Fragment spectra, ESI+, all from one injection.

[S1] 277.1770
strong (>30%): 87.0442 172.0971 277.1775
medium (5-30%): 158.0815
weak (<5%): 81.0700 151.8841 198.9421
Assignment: Ion formula probably C12H25N2O5+. This scan alone may not settle the call. (p = 0.84). Elutes at 3.6 min.
Peak assignments: 81.0700: C6H9+; 87.0442: C4H7O2+; 158.0815: C7H12NO3+; 172.0971: C8H14NO3+; 277.1775: C12H25N2O5+ (precursor)

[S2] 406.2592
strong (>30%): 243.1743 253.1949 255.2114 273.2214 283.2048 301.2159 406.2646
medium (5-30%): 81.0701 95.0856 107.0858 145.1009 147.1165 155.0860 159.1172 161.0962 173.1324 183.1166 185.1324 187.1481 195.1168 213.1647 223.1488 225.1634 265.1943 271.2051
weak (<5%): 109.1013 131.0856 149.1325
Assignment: Tentative formulas, best first: C23H36NO5+ 0.85. Under C23H36NO5+: assigned ions: 301.2159 C20H29O2+, 283.2048 C20H27O+, 273.2214 C19H29O+, 271.2051 C19H27O+, 265.1943 C20H25+, 255.2114 C19H27+, 253.1949 C19H25+, 243.1743 C17H23O+, 225.1634 C17H21+, 223.1488 C17H19+, 213.1647 C16H21+, 195.1168 C15H15+, 187.1481 C14H19+, 185.1324 C14H17+, 183.1166 C14H15+, 173.1324 C13H17+, 161.0962 C11H13O+, 159.1172 C12H15+, 155.0860 C12H11+, 149.1325 C11H17+, 147.1165 C11H15+, 145.1009 C11H13+, 131.0856 C10H11+, 109.1013 C8H13+, 107.0858 C8H11+, 95.0856 C7H11+, 81.0701 C6H9+. Elutes at 3.6 min.

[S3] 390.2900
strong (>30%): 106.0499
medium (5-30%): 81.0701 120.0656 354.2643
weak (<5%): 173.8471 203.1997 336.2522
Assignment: By mass alone: 120.0656 C4H10NO3+, 106.0499 C3H8NO3+, 81.0701 C6H9+. Elutes at 3.6 min.

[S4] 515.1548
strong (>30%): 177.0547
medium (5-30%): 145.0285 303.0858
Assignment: Likely formula C26H26O11 ([M+H]+, ion C26H27O11+). Class: Cinnamic acids and derivatives. (p = 0.71). Elutes at 3.4 min.
Structure candidates for C26H28O12 [M+H-H2O]+, most likely first: COc1cc(C=CC(=O)OC2C(O)C(O)C(O)C(OC(=O)C=Cc3ccc(O)c(OC)c3)C2O)ccc1O: 0.09; COc1cc(C=CC(=O)OC2C(O)C(O)C(OC(=O)C=Cc3ccc(O)c(OC)c3)C(O)C2O)ccc1O: 0.06; other: 0.85
Peak assignments: 145.0285: C9H5O2+; 177.0547: C10H9O3+; 303.0858: C16H15O6+

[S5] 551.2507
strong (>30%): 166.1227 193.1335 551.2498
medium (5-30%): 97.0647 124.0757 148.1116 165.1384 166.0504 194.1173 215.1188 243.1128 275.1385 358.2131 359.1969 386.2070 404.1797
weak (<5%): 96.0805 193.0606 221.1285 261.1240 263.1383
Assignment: Ion formula probably C29H35N4O7+. (p = 0.51). Elutes at 3.5 min.
Peak assignments: 97.0647: C6H9O+; 124.0757: C7H10NO+; 148.1116: C10H14N+; 165.1384: C10H17N2+; 166.0504: C8H8NO3+; 166.1227: C10H16NO+; 193.0606: C9H9N2O3+; 193.1335: C11H17N2O+; 194.1173: C11H16NO2+; 215.1188: C13H15N2O+; 221.1285: C12H17N2O2+; 243.1128: C14H15N2O2+; 261.1240: C14H17N2O3+; 263.1383: C14H19N2O3+; 275.1385: C15H19N2O3+; 358.2131: C20H28N3O3+; 359.1969: C20H27N2O4+; 386.2070: C21H28N3O4+; 404.1797: C20H26N3O6+; 551.2498: C29H35N4O7+ (precursor)

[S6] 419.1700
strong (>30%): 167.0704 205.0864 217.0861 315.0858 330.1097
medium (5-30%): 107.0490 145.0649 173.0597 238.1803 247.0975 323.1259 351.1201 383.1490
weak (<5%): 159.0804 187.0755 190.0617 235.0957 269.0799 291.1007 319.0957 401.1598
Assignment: Tentatively syringaresinol, COc1cc(C2OCC3C(c4cc(OC)c(O)c(OC)c4)OCC23)cc(OC)c1O (C22H26O8, [M+H]+). (p = 0.66). Elutes at 3.3 min.
Structure candidates for C22H26O8 [M+H]+, most likely first: syringaresinol, COc1cc(C2OCC3C(c4cc(OC)c(O)c(OC)c4)OCC23)cc(OC)c1O: 0.66; other: 0.34
Peak assignments: 107.0490: C7H7O+; 145.0649: C10H9O+; 159.0804: C11H11O+; 167.0704: C9H11O3+; 173.0597: C11H9O2+; 205.0864: C12H13O3+; 217.0861: C13H13O3+; 247.0975: C14H15O4+; 315.0858: C17H15O6+; 330.1097: C18H18O6+•; 383.1490: C22H23O6+

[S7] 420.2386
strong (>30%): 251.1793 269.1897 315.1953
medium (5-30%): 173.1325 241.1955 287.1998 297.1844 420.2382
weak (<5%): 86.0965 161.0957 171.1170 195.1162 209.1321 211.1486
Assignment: Ion formula probably C23H34NO6+. (p = 0.65). Elutes at 3.6 min.
Peak assignments: 161.0957: C11H13O+; 173.1325: C13H17+; 195.1162: C15H15+; 241.1955: C18H25+; 251.1793: C19H23+; 269.1897: C19H25O+; 287.1998: C19H27O2+; 297.1844: C20H25O2+; 315.1953: C20H27O3+; 420.2382: C23H34NO6+ (precursor)

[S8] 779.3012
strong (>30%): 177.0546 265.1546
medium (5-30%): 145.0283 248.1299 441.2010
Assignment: Likely formula C40H46N2O14 ([M+H]+, ion C40H47N2O14+). Class: Cinnamic acids and derivatives. (p = 0.89). Elutes at 3.4 min.
Peak assignments: 145.0283: C9H5O2+; 177.0546: C10H9O3+; 265.1546: C14H21N2O3+; 441.2010: C24H29N2O6+

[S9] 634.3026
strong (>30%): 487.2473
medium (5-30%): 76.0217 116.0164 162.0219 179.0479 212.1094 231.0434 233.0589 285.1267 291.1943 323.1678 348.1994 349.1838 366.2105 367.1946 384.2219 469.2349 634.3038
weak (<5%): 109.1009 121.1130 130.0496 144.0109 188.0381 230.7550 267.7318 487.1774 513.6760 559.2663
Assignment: Likely formula C28H47N3O11S ([M+H]+, ion C28H48N3O11S+). Class: Carboxylic acids and derivatives. (p = 0.80). Elutes at 3.5 min.
Peak assignments: 76.0217: C2H6NS+; 109.1009: C8H13+; 116.0164: C4H6NOS+; 130.0496: C5H8NO3+; 162.0219: C5H8NO3S+; 212.1094: C11H18NOS+; 323.1678: C18H27O3S+; 348.1994: C20H30NO2S+; 487.2473: C23H39N2O7S+; 559.2663: C26H43N2O9S+; 634.3038: C28H48N3O11S+ (precursor)

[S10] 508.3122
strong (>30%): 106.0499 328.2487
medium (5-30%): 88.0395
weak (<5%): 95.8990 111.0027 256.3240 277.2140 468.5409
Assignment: Precursor loses C6H12O6 to 328.2487. By mass alone: 106.0499 C3H8NO3+, 88.0395 C3H6NO2+. Tentative formulas, best first: C24H46NO10+ 0.45. Elutes at 3.5 min.

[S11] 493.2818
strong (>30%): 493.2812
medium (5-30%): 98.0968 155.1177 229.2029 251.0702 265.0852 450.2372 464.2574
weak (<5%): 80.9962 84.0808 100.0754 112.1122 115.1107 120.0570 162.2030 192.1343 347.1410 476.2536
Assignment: [M+H]+ of C28H36N4O4; a weak lead is O=C1C2c3cc(ccc3OC2c2ccc(O)cc2)C2CC(O)=NCCCN1CCCCNCCCN2 or something close to it. (p = 0.51). Elutes at 3.3 min.
Structure candidates for C28H36N4O4 [M+H]+, most likely first: O=C1C2c3cc(ccc3OC2c2ccc(O)cc2)C2CC(O)=NCCCN1CCCCNCCCN2: 0.35; O=C1CC2NCCCNCCCCN(CCCN1)C(=O)C=Cc1ccc(O)c(c1)Oc1ccc2cc1: 0.12; O=C1CC2NCCCNCCCCN(CCCN1)C(=O)C1c3c(cccc32)OC1c1ccc(O)cc1: 0.11; O=C1CC2NCCCCNCCCN(CCCN1)C(=O)C1c3cc2ccc3OC1c1ccc(O)cc1: 0.06; other: 0.36
Peak assignments: 80.9962: C4HO2+; 84.0808: C5H10N+; 98.0968: C6H12N+; 100.0754: C5H10NO+; 112.1122: C7H14N+; 120.0570: C8H8O+•; 155.1177: C8H15N2O+; 192.1343: C7H18N3O3+; 229.2029: C11H25N4O+; 251.0702: C16H11O3+; 265.0852: C17H13O3+; 347.1410: C21H19N2O3+; 450.2372: C26H32N3O4+; 476.2536: C28H34N3O4+; 493.2812: C28H37N4O4+ (precursor)

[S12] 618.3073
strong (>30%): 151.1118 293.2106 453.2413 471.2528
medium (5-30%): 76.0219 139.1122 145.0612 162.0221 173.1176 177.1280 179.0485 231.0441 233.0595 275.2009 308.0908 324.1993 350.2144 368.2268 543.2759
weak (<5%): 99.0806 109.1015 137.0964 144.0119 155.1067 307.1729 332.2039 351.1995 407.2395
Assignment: Likely formula C28H47N3O10S ([M+H]+, ion C28H48N3O10S+). (p = 0.83). Elutes at 3.5 min.
Structure candidates for C28H47N3O10S [M+H]+, most likely first: CCCCCC(O)C(C=CC(=O)CCCCCCCC(=O)O)SCC(NC(=O)CCC(N)C(=O)O)C(=O)NCC(=O)O (in silico): 0.11; other: 0.89
Peak assignments: 76.0219: C2H6NS+; 137.0964: C9H13O+; 139.1122: C9H15O+; 145.0612: C5H9N2O3+; 151.1118: C10H15O+; 162.0221: C5H8NO3S+; 173.1176: C9H17O3+; 177.1280: C12H17O+; 275.2009: C18H27O2+; 293.2106: C18H29O3+; 324.1993: C18H30NO2S+; 350.2144: C20H32NO2S+; 471.2528: C23H39N2O6S+; 543.2759: C26H43N2O8S+

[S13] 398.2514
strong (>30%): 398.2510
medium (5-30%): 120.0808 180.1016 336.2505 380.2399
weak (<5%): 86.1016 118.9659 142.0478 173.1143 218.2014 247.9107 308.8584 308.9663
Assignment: Ion formula probably C19H37NNaO6+. (p = 0.79). Elutes at 3.4 min.
Peak assignments: 120.0808: C8H10N+; 142.0478: C4H9NNaO3+; 180.1016: C10H14NO2+; 336.2505: C18H35NNaO3+; 380.2399: C19H35NNaO5+; 398.2510: C19H37NNaO6+ (precursor)

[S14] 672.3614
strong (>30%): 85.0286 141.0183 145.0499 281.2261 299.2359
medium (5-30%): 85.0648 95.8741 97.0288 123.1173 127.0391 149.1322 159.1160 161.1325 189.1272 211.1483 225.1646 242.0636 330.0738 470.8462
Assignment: Likely formula C33H50O13 ([M+NH4]+, ion C33H54NO13+). Class: Steroids and steroid derivatives. (p = 0.87). Elutes at 3.6 min.
Peak assignments: 85.0286: C4H5O2+; 85.0648: C5H9O+; 97.0288: C5H5O2+; 123.1173: C9H15+; 127.0391: C6H7O3+; 141.0183: C6H5O4+; 145.0499: C6H9O4+; 149.1322: C11H17+; 159.1160: C12H15+; 161.1325: C12H17+; 189.1272: C13H17O+; 211.1483: C16H19+; 225.1646: C17H21+; 281.2261: C21H29+; 299.2359: C21H31O+; 330.0738: C17H14O7+•

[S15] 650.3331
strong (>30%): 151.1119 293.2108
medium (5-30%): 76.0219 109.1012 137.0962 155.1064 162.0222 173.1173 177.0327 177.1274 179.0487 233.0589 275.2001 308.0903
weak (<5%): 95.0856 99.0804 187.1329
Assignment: Ion formula probably C29H52N3O11S+. Another ion of the same compound would help confirm this. (p = 0.60). Elutes at 3.6 min.
Peak assignments: 76.0219: C2H6NS+; 99.0804: C6H11O+; 109.1012: C8H13+; 137.0962: C9H13O+; 151.1119: C10H15O+; 155.1064: C9H15O2+; 162.0222: C5H8NO3S+; 173.1173: C9H17O3+; 177.1274: C12H17O+; 275.2001: C18H27O2+; 293.2108: C18H29O3+

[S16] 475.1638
strong (>30%): 145.0287 177.0547
medium (5-30%): 211.0157 265.1548 299.1154
weak (<5%): 117.0335 149.0596 386.2268
Assignment: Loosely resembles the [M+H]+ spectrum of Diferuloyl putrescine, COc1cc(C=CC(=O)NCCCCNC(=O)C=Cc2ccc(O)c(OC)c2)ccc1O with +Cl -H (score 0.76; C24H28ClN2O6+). Elutes at 3.6 min.

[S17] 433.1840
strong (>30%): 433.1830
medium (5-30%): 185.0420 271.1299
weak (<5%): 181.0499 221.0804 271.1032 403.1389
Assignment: Ion formula probably C21H30NaO8+. (p = 0.51). Elutes at 3.3 min.
Peak assignments: 181.0499: C9H9O4+; 185.0420: C6H10NaO5+; 271.1299: C15H20NaO3+; 433.1830: C21H30NaO8+ (precursor)

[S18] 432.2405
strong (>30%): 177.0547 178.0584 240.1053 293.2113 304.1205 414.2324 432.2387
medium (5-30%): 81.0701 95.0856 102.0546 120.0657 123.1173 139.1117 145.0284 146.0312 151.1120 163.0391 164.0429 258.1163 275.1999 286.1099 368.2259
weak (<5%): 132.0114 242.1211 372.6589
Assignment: Likely formula C21H37NO6S ([M+H]+, ion C21H38NO6S+). This scan alone may not settle the call. (p = 0.81). Elutes at 3.5 min.
Peak assignments: 81.0701: C6H9+; 95.0856: C7H11+; 102.0546: C4H8NO2+; 120.0657: C4H10NO3+; 123.1173: C9H15+; 132.0114: C4H6NO2S+; 139.1117: C9H15O+; 145.0284: C9H5O2+; 151.1120: C10H15O+; 163.0391: C9H7O3+; 177.0547: C10H9O3+; 240.1053: C12H18NO2S+; 242.1211: C12H20NO2S+; 258.1163: C12H20NO3S+; 275.1999: C18H27O2+; 286.1099: C13H20NO4S+; 293.2113: C18H29O3+; 304.1205: C13H22NO5S+; 368.2259: C20H34NO3S+; 414.2324: C21H36NO5S+; 432.2387: C21H38NO6S+ (precursor)

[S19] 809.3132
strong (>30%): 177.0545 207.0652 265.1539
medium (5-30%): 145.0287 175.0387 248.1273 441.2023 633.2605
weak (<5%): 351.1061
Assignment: Ion formula probably C41H49N2O15+. (p = 0.85). Elutes at 3.4 min.
Peak assignments: 145.0287: C9H5O2+; 175.0387: C10H7O3+; 177.0545: C10H9O3+; 207.0652: C11H11O4+; 248.1273: C14H18NO3+; 265.1539: C14H21N2O3+; 441.2023: C24H29N2O6+; 633.2605: C38H37N2O7+

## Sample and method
Organism: Zea mays, Bacillus subtilis
Mass spectrometer: Q-Exactive
Preparation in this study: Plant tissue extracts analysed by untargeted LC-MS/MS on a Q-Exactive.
Material: seed
Time: time point T4
Project: Corn Time Laps II
Tags: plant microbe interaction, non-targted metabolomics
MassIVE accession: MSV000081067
